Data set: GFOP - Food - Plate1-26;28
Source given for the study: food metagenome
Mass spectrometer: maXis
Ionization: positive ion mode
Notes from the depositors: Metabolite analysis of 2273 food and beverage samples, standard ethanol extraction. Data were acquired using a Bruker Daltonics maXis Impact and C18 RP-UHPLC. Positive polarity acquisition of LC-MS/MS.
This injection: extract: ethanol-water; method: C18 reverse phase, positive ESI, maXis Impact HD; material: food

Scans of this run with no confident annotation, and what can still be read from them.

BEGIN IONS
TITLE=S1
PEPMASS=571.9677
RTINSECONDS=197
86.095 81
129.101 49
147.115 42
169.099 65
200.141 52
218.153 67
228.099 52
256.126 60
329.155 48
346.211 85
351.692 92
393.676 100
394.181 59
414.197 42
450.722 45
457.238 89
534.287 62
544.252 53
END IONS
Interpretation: Unassigned.

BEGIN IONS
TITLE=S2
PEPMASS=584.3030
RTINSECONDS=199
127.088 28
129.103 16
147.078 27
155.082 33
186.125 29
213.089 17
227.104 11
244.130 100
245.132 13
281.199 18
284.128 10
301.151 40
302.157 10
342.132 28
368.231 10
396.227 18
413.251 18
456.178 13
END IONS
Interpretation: Fragments with one fitting formula: 129.103 C6H13N2O+.

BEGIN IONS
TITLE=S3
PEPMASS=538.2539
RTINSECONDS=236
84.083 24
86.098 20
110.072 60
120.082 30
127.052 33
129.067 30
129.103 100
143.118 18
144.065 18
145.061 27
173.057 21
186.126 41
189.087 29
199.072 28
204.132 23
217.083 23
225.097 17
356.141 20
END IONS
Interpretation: Fragments with one fitting formula: 145.061 C5H9N2O3+, 129.103 C6H13N2O+, 120.082 C8H10N+. Often a marker: 120.082 (phenylalanine immonium); isomers are possible.

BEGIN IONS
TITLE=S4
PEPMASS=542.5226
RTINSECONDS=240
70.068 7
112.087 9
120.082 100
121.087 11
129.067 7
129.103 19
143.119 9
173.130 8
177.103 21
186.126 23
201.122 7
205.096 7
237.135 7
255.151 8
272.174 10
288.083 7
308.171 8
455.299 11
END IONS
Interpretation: Fragments with one fitting formula: 143.119 C7H15N2O+, 129.067 C5H9N2O2+, 120.082 C8H10N+, 112.087 C5H10N3+. Often a marker: 120.082 (phenylalanine immonium); isomers are possible.

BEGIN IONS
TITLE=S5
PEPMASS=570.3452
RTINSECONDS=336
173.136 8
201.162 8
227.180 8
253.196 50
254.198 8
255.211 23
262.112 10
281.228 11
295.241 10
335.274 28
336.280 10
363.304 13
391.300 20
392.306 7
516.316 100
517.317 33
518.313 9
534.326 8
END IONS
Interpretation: Ion C30H52NO7S+, likely [M+H]+ of C30H51NO7S; structure open. Class: Steroids and steroid derivatives. Estimated probability 0.79.
Annotated peaks: 173.136 = C10H21S+; 227.180 = C17H23+; 253.196 = C19H25+; 255.211 = C19H27+; 262.112 = C11H20NO4S+; 281.228 = C21H29+; 391.300 = C28H39O+; 516.316 = C30H46NO4S+; 534.326 = C30H48NO5S+
Chance of each structure: CC(C=CC(C)C1CCC2C3C(O)CC4CC(O)CCC4(C)C3CC(O)C12C)C(C)C(=O)NCCS(=O)(=O)O as [M+H]+ (in silico): 0.10; CC(CCC(C)(O)C(C)C(=O)NCCS(=O)(=O)O)C1CCC2C3C(O)CC4CC(O)CCC4(C)C3CC(O)C12C as [M+H-H2O]+ (in silico): 0.04; not listed: 0.86

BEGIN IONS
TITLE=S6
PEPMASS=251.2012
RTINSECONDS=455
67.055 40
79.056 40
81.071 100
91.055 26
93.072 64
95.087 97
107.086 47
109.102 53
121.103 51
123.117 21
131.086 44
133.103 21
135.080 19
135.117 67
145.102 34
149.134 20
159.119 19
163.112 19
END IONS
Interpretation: Tentative composition C16H27O2+. Another ion of the same compound would help confirm this. Estimated probability 0.72.
Annotated peaks: 67.055 = C5H7+; 91.055 = C7H7+; 95.087 = C7H11+; 107.086 = C8H11+; 109.102 = C8H13+; 121.103 = C9H13+; 123.117 = C9H15+; 131.086 = C10H11+; 135.117 = C10H15+; 163.112 = C11H15O+

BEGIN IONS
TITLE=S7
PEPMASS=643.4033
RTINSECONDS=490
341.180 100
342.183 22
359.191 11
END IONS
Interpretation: Unknown.

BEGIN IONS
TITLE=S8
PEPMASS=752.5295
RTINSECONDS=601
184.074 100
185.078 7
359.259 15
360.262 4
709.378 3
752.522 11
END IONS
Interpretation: Ion C42H75NO8P+, likely [M+H]+ of C42H74NO8P; structure open. Class: Glycerophospholipids. Estimated probability 0.82.
Annotated peaks: 184.074 = C5H15NO4P+; 359.259 = C23H35O3+; 752.522 = C42H75NO8P+ (precursor)
